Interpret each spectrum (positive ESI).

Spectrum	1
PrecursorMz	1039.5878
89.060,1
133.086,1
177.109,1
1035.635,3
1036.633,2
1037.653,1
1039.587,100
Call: By mass alone: 133.086 C6H13O3+, 89.060 C4H9O2+. Retention time: 3.2 min.

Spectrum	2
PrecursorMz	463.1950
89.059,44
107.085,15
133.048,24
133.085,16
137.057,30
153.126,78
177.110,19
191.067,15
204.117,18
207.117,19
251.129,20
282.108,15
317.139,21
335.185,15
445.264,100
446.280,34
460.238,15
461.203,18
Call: Tentative composition C24H31O9+. This scan alone may not settle the call. Much of the strong signal is not assigned to this ion. Retention time: 2.4 min.

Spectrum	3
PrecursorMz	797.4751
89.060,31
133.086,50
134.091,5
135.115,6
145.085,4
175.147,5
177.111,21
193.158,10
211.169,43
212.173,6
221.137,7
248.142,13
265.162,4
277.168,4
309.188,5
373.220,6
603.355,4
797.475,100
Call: Tentative composition C35H73O19+. Another ion of the same compound would help confirm this. (p = 0.65). Retention time: 2.9 min.
